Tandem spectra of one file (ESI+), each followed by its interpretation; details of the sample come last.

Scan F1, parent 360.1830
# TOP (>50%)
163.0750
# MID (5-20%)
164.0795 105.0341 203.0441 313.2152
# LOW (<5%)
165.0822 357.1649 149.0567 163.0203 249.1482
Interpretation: [M+NH4]+ of C20H22O5; best candidate, uncertain: Di(propylene glycol) dibenzoate, CC(COCC(C)OC(=O)c1ccccc1)OC(=O)c1ccccc1. This scan alone may not settle the call. Observed at 130 s.
Ranked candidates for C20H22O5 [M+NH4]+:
Di(propylene glycol) dibenzoate, CC(COCC(C)OC(=O)c1ccccc1)OC(=O)c1ccccc1, p=55%
3-(3-benzoyloxypropoxy)propyl benzoate, O=C(OCCCOCCCOC(=O)c1ccccc1)c1ccccc1, p=9%
2-(2-benzoyloxypropoxy)propyl benzoate, CC(COC(=O)c1ccccc1)OCC(C)OC(=O)c1ccccc1, p=9%
other, p=27%
Fragment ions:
m/z 163.0750 C10H11O2+
m/z 105.0341 C7H5O+

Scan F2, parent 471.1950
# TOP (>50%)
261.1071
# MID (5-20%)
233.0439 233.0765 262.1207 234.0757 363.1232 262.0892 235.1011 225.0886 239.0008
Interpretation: C24H32NaO8+; most likely C24H32O8 as [M+Na]+. No structure assigned. This scan alone may not settle the call. Observed at 131 s.
Fragment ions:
m/z 261.1071 C13H18NaO4+
m/z 233.0765 C11H14NaO4+

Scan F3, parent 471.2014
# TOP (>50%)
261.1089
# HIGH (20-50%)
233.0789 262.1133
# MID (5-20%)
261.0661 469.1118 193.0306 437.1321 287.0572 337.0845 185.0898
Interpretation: C24H32NaO8+; most likely C24H32O8 as [M+Na]+. No structure assigned. Observed at 133 s.
Fragment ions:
m/z 287.0572 C15H11O6+
m/z 261.1089 C13H18NaO4+

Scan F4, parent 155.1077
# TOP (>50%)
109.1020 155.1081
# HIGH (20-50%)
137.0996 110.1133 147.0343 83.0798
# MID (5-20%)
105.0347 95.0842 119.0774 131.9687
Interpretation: Ion formula probably C9H15O2+. Observed at 137 s.

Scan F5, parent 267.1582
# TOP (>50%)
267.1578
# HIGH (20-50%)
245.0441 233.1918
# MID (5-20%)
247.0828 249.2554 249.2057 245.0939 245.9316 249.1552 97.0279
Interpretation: Ion formula probably C15H23O4+. This scan alone may not settle the call. Observed at 139 s.

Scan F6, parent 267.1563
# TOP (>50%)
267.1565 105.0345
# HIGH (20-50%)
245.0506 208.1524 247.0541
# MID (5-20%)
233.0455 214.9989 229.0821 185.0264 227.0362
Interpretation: Ion formula probably C15H23O4+. This scan alone may not settle the call. Some main peaks are unassigned, so the spectrum may be mixed. Observed at 140 s.

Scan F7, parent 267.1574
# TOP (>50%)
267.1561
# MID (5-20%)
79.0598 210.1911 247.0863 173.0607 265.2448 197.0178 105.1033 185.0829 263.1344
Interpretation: Ion formula probably C15H23O4+. This scan alone may not settle the call. Observed at 148 s.

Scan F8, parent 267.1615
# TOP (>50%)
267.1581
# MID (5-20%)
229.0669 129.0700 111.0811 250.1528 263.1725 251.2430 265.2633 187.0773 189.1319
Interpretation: Ion formula probably C15H23O4+. This scan alone may not settle the call. Observed at 150 s.

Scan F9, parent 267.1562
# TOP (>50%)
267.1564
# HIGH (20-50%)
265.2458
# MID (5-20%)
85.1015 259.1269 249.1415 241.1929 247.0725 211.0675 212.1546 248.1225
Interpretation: Ion formula probably C15H23O4+. This scan alone may not settle the call. Observed at 152 s.

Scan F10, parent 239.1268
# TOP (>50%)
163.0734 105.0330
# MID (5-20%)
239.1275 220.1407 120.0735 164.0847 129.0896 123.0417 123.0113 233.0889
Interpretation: Ion formula probably C13H19O4+. Some main peaks are unassigned, so the spectrum may be mixed. Observed at 155 s.

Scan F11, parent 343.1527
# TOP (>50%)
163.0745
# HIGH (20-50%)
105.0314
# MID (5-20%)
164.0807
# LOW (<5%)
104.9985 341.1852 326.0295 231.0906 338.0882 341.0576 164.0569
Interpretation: Likely Di(propylene glycol) dibenzoate, CC(COCC(C)OC(=O)c1ccccc1)OC(=O)c1ccccc1 or a close isomer (C20H22O5, [M+H]+). This scan alone may not settle the call. Observed at 156 s.
Ranked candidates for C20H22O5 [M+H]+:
Di(propylene glycol) dibenzoate, CC(COCC(C)OC(=O)c1ccccc1)OC(=O)c1ccccc1, p=47%
3-(3-benzoyloxypropoxy)propyl benzoate, O=C(OCCCOCCCOC(=O)c1ccccc1)c1ccccc1, p=6%
2-(2-benzoyloxypropoxy)propyl benzoate, CC(COC(=O)c1ccccc1)OCC(C)OC(=O)c1ccccc1, p=6%
other, p=41%
Fragment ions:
m/z 163.0745 C10H11O2+

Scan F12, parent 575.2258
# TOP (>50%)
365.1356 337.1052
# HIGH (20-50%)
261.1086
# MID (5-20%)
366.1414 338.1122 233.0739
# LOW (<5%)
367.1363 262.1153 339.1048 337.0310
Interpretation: C31H36NaO9+; most likely C31H36O9 as [M+Na]+. No structure assigned. Observed at 156 s.
Fragment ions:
m/z 261.1086 C13H18NaO4+

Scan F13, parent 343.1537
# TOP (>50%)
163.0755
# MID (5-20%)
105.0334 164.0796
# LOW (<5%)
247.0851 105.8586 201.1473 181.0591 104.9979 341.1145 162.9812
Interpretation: [M+H]+ of C20H22O5; best candidate, uncertain: Di(propylene glycol) dibenzoate, CC(COCC(C)OC(=O)c1ccccc1)OC(=O)c1ccccc1. This scan alone may not settle the call. Observed at 157 s.
Ranked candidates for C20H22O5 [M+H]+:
Di(propylene glycol) dibenzoate, CC(COCC(C)OC(=O)c1ccccc1)OC(=O)c1ccccc1, p=50%
2-(2-benzoyloxypropoxy)propyl benzoate, CC(COC(=O)c1ccccc1)OCC(C)OC(=O)c1ccccc1, p=5%
other, p=45%
Fragment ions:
m/z 163.0755 C10H11O2+
m/z 105.0334 C7H5O+

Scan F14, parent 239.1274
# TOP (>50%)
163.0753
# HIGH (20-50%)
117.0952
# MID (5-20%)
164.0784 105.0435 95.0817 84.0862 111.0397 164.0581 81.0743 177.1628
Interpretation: C13H19O4+; most likely C13H18O4 as [M+H]+. No structure assigned. This scan alone may not settle the call. Observed at 158 s.
Ranked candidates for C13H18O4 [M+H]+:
1-(2-hydroxypropoxy)propan-2-yl benzoate, CC(O)COCC(C)OC(=O)c1ccccc1, p=30%
3-(3-hydroxypropoxy)propyl benzoate, O=C(OCCCOCCCO)c1ccccc1, p=11%
2-(2-hydroxypropoxy)propyl benzoate, CC(O)COC(C)COC(=O)c1ccccc1, p=5%
1-(1-hydroxypropan-2-yloxy)propan-2-yl benzoate, CC(CO)OCC(C)OC(=O)c1ccccc1, p=5%
2-(1-hydroxypropan-2-yloxy)propyl benzoate, CC(CO)OC(C)COC(=O)c1ccccc1, p=3%
other, p=46%
Fragment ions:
m/z 163.0753 C10H11O2+ (C3H8O2 lost)

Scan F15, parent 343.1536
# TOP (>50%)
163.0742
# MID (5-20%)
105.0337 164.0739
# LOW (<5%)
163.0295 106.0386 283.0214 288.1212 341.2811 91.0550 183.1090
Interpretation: [M+H]+ of C20H22O5; best candidate, uncertain: Di(propylene glycol) dibenzoate, CC(COCC(C)OC(=O)c1ccccc1)OC(=O)c1ccccc1. This scan alone may not settle the call. Observed at 159 s.
Ranked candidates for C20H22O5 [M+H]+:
Di(propylene glycol) dibenzoate, CC(COCC(C)OC(=O)c1ccccc1)OC(=O)c1ccccc1, p=56%
2-(2-benzoyloxypropoxy)propyl benzoate, CC(COC(=O)c1ccccc1)OCC(C)OC(=O)c1ccccc1, p=7%
3-(3-benzoyloxypropoxy)propyl benzoate, O=C(OCCCOCCCOC(=O)c1ccccc1)c1ccccc1, p=4%
other, p=33%
Fragment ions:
m/z 163.0742 C10H11O2+
m/z 105.0337 C7H5O+

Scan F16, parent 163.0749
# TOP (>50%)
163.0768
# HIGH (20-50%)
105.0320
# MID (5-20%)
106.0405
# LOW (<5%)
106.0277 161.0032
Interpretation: C10H11O2+; most likely C10H10O2 as [M+H]+. No structure assigned. Observed at 159 s.
Ranked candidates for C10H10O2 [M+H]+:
Benzoylacetone, CC(=O)CC(=O)c1ccccc1, p=30%
Allyl benzoate, C=CCOC(=O)c1ccccc1, p=12%
5-ethoxy-2-benzofuran, CCOc1ccc2cocc2c1, p=7%
other, p=51%
Fragment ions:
m/z 163.0768 precursor
m/z 105.0320 C7H5O+ (C3H6O lost)

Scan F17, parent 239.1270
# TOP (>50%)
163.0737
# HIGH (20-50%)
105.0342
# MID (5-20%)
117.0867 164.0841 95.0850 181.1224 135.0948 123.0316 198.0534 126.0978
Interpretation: C13H19O4+; most likely C13H18O4 as [M+H]+. No structure assigned. Class: Benzene and substituted derivatives. This scan alone may not settle the call. Observed at 159 s.
Ranked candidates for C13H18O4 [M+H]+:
1-(2-hydroxypropoxy)propan-2-yl benzoate, CC(O)COCC(C)OC(=O)c1ccccc1, p=17%
1-(1-hydroxypropan-2-yloxy)propan-2-yl benzoate, CC(CO)OCC(C)OC(=O)c1ccccc1, p=8%
2-(2-hydroxypropoxy)propyl benzoate, CC(O)COC(C)COC(=O)c1ccccc1, p=8%
3-(3-hydroxypropoxy)propyl benzoate, O=C(OCCCOCCCO)c1ccccc1, p=5%
2-(1-hydroxypropan-2-yloxy)propyl benzoate, CC(CO)OC(C)COC(=O)c1ccccc1, p=4%
other, p=58%
Fragment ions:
m/z 181.1224 C11H17O2+ (C2H2O2 lost)
m/z 163.0737 C10H11O2+ (C3H8O2 lost)
m/z 105.0342 C7H5O+
m/z 95.0850 C7H11+

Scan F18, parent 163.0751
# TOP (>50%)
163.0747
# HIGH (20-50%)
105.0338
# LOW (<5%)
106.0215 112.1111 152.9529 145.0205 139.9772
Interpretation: C10H11O2+; most likely C10H10O2 as [M+H]+. No structure assigned. Observed at 161 s.
Ranked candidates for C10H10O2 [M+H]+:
Benzoylacetone, CC(=O)CC(=O)c1ccccc1, p=30%
Allyl benzoate, C=CCOC(=O)c1ccccc1, p=9%
[6-(2-methoxyethenyl)cyclohexa-2,4-dien-1-ylidene]methanone, COC=CC1C=CC=CC1=C=O, p=7%
other, p=54%
Fragment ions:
m/z 163.0747 precursor
m/z 105.0338 C7H5O+ (C3H6O lost)

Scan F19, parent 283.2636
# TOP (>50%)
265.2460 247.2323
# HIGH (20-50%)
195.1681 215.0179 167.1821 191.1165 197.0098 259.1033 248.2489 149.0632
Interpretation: Ion formula C18H35O2+; adduct and structure open. This scan alone may not settle the call. Some main peaks are unassigned, so the spectrum may be mixed. Observed at 162 s.

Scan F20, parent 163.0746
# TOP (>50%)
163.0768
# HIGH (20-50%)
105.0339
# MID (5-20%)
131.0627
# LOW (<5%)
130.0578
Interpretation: C10H11O2+; most likely C10H10O2 as [M+H]+. No structure assigned. Observed at 166 s.
Ranked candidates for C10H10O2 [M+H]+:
Allyl benzoate, C=CCOC(=O)c1ccccc1, p=25%
Benzoylacetone, CC(=O)CC(=O)c1ccccc1, p=11%
1-(7-methoxycyclohepta-1,3,4,6-tetraen-1-yl)ethanone, COC1=CC=C=CC=C1C(C)=O, p=7%
other, p=57%
Fragment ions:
m/z 163.0768 precursor
m/z 105.0339 C7H5O+ (C3H6O lost)

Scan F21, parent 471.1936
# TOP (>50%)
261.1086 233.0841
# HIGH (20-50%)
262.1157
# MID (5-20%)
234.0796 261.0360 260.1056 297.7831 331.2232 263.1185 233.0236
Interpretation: C24H32NaO8+; most likely C24H32O8 as [M+Na]+. No structure assigned. This scan alone may not settle the call. Observed at 168 s.
Fragment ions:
m/z 261.1086 C13H18NaO4+
m/z 261.0360 C11H10NaO6+

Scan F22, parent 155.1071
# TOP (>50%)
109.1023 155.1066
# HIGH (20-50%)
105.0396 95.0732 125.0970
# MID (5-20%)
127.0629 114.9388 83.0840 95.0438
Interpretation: C9H15O2+; most likely C9H14O2 as [M+H]+. No structure assigned. This scan alone may not settle the call. Observed at 172 s.
Ranked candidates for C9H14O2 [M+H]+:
2-nonen-4-olide, CCCCCC1C=CC(=O)O1, p=35%
2-butan-2-yl-2,3-dihydropyran-6-one, CCC(C)C1CC=CC(=O)O1, p=4%
other, p=61%
Fragment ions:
m/z 155.1066 precursor
m/z 125.0970 C8H13O+ (CH2O lost)
m/z 109.1023 C8H13+ (CH2O2 lost)
m/z 83.0840 C6H11+ (C3H4O2 lost)

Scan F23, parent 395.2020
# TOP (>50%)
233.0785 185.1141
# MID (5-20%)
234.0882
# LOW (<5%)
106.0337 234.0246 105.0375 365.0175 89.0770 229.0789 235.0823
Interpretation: Ion formula probably C19H32NaO7+. Another ion of the same compound would help confirm this. Observed at 175 s.
Fragment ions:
m/z 233.0785 C11H14NaO4+
m/z 185.1141 C8H18NaO3+

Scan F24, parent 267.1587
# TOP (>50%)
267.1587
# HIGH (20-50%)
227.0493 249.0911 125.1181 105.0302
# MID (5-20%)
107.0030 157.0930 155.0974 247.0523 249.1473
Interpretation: Ion formula probably C15H23O4+. This scan alone may not settle the call. Some main peaks are unassigned, so the spectrum may be mixed. Observed at 175 s.

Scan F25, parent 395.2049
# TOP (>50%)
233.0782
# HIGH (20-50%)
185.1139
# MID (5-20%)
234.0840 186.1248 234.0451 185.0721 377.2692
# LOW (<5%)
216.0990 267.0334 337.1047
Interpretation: Ion formula probably C19H32NaO7+. Another ion of the same compound would help confirm this. Observed at 177 s.
Fragment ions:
m/z 233.0782 C11H14NaO4+
m/z 185.1139 C8H18NaO3+

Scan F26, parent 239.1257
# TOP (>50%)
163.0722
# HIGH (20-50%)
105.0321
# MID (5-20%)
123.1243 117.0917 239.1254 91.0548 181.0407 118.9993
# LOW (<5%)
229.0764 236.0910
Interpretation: Ion formula C13H19O4+; adduct and structure open. This scan alone may not settle the call. Some main peaks are unassigned, so the spectrum may be mixed. Observed at 179 s.

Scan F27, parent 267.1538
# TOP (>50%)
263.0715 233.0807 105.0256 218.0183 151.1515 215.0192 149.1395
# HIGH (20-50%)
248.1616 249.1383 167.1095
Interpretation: Ion formula probably C13H24NaO4+. This scan alone may not settle the call. Observed at 180 s.

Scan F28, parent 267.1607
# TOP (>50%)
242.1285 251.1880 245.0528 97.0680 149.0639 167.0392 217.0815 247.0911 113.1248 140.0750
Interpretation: Ion formula probably C15H23O4+. This scan alone may not settle the call. Observed at 182 s.

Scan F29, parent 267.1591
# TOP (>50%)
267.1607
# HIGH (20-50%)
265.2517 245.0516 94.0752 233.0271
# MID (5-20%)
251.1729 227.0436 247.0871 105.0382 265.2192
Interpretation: Ion formula probably C15H23O4+. This scan alone may not settle the call. Some main peaks are unassigned, so the spectrum may be mixed. Observed at 184 s.

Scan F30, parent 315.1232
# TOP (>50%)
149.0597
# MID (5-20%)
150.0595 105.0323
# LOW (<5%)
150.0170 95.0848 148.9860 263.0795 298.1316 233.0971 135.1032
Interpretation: [M+H]+ of C18H18O5, probably Diethylene glycol dibenzoate, O=C(OCCOCCOC(=O)c1ccccc1)c1ccccc1. Observed at 187 s.
Ranked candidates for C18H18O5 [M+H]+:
Diethylene glycol dibenzoate, O=C(OCCOCCOC(=O)c1ccccc1)c1ccccc1, p=84%
other, p=16%
Fragment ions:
m/z 149.0597 C9H9O2+ (piece *CCOC(=O)c1ccccc1)
m/z 105.0323 C7H5O+ benzoyl

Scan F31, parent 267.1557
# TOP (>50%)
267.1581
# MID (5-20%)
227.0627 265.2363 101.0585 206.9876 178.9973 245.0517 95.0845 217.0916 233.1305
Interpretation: Ion formula probably C15H23O4+. This scan alone may not settle the call. Observed at 187 s.

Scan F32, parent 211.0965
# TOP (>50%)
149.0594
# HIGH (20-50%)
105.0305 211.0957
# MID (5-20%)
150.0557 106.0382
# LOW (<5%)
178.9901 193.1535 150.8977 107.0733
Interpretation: [M+H]+ of C11H14O4, probably 2-(2-Hydroxyethoxy)ethyl benzoate, O=C(OCCOCCO)c1ccccc1. This scan alone may not settle the call. Observed at 188 s.
Ranked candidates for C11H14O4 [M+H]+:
2-(2-Hydroxyethoxy)ethyl benzoate, O=C(OCCOCCO)c1ccccc1, p=77%
other, p=23%
Fragment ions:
m/z 211.0957 precursor
m/z 149.0594 C9H9O2+ (piece *CCOC(=O)c1ccccc1)

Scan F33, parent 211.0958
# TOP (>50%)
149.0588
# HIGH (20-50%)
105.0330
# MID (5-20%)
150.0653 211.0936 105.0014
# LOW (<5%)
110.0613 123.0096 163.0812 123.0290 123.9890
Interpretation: [M+H]+ of C11H14O4, probably 2-(2-Hydroxyethoxy)ethyl benzoate, O=C(OCCOCCO)c1ccccc1. This scan alone may not settle the call. Observed at 189 s.
Ranked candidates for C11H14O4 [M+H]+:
2-(2-Hydroxyethoxy)ethyl benzoate, O=C(OCCOCCO)c1ccccc1, p=76%
other, p=24%
Fragment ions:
m/z 149.0588 C9H9O2+ (piece *CCOC(=O)c1ccccc1)
m/z 105.0330 C7H5O+ benzoyl

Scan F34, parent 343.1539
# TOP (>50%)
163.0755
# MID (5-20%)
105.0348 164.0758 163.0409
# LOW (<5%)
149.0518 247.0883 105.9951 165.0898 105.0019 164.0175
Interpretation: [M+H]+ of C20H22O5; best candidate, uncertain: Di(propylene glycol) dibenzoate, CC(COCC(C)OC(=O)c1ccccc1)OC(=O)c1ccccc1. This scan alone may not settle the call. Observed at 190 s.
Ranked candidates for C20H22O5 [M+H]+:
Di(propylene glycol) dibenzoate, CC(COCC(C)OC(=O)c1ccccc1)OC(=O)c1ccccc1, p=59%
2-(2-benzoyloxypropoxy)propyl benzoate, CC(COC(=O)c1ccccc1)OCC(C)OC(=O)c1ccccc1, p=12%
other, p=29%
Fragment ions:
m/z 163.0755 C10H11O2+
m/z 105.0348 C7H5O+

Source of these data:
Mass spectrometer: maXis
Sample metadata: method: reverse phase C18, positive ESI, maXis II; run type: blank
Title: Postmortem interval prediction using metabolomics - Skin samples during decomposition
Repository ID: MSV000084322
